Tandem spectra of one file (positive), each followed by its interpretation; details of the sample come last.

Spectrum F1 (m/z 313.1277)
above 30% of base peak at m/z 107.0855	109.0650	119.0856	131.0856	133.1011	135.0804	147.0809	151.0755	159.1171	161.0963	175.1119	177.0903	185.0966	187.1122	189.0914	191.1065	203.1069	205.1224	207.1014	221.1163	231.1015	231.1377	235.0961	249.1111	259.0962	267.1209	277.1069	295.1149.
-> Low-mass fragments fit 159.1171 C12H15+, 135.0804 C9H11O+, 131.0856 C10H11+, 119.0856 C9H11+, 109.0650 C7H9O+, 107.0855 C8H11+. No confident formula. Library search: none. Retention 246 s.

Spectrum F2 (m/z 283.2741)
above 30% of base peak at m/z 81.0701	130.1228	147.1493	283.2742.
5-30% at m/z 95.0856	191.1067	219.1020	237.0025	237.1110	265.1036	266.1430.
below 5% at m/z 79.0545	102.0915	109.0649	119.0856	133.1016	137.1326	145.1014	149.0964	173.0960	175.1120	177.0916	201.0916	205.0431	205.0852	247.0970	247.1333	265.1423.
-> Low-mass fragments fit 147.1493 C7H19N2O+, 137.1326 C10H17+, 130.1228 C7H16NO+, 95.0856 C7H11+, 81.0701 C6H9+. No confident formula. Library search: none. Retention 264 s.

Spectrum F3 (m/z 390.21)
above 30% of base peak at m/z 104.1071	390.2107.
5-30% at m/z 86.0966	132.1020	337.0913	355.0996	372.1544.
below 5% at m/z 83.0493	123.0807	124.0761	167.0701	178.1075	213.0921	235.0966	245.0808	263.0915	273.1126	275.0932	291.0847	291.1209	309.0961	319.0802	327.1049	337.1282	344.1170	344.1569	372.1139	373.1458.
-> Low-mass fragments fit 132.1020 C6H14NO2+, 104.1071 C5H14NO+, 86.0966 C5H12N+. No confident formula. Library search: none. Retention 168 s.

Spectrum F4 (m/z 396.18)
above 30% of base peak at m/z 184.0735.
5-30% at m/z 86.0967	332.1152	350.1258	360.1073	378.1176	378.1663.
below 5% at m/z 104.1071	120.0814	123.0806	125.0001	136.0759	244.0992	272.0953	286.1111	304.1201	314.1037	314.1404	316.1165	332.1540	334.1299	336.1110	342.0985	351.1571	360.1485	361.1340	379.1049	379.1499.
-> Low-mass fragments fit 86.0967 C5H12N+. No confident formula. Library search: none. Retention 172 s.

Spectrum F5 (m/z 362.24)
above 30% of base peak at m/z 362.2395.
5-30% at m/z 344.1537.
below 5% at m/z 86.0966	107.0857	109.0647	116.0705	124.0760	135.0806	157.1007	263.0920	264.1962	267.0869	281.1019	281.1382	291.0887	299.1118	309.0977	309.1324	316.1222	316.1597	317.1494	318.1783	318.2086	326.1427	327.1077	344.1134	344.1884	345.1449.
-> Low-mass fragments fit 135.0806 C9H11O+, 124.0760 C7H10NO+, 116.0705 C5H10NO2+, 109.0647 C7H9O+, 107.0857 C8H11+, 86.0966 C5H12N+. No confident formula. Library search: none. Retention 220 s.

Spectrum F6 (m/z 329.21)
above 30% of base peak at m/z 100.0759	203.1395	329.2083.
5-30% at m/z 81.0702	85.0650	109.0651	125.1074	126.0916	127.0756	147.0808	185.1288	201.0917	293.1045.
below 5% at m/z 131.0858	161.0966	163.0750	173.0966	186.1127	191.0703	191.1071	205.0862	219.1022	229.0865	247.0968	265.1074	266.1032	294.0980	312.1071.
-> Low-mass fragments fit 127.0756 C7H11O2+, 126.0916 C7H12NO+, 125.1074 C7H13N2+, 109.0651 C7H9O+, 100.0759 C5H10NO+, 85.0650 C5H9O+, 81.0702 C6H9+. No confident formula. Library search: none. Retention 144 s.

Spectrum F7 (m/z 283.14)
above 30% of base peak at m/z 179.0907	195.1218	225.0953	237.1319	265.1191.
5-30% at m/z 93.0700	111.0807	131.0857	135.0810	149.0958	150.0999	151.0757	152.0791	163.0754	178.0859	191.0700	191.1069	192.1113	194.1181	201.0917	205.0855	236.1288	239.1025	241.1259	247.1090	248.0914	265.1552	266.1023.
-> Low-mass fragments fit 131.0857 C10H11+, 111.0807 C7H11O+, 93.0700 C7H9+. No confident formula. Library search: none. Retention 110 s.

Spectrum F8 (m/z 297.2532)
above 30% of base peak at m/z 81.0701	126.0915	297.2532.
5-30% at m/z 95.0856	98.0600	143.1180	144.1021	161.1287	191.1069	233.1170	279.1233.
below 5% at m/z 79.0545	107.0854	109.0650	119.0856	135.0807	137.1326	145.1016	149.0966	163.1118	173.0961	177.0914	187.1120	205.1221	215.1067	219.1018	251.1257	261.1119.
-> Low-mass fragments fit 161.1287 C7H17N2O2+, 144.1021 C7H14NO2+, 143.1180 C7H15N2O+, 126.0915 C7H12NO+, 98.0600 C5H8NO+, 95.0856 C7H11+, 81.0701 C6H9+. No confident formula. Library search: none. Retention 270 s.

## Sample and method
Source given for the study: environmental samples
Instrument: Q Exactive
Material: seawater dissolved organic matter
Method: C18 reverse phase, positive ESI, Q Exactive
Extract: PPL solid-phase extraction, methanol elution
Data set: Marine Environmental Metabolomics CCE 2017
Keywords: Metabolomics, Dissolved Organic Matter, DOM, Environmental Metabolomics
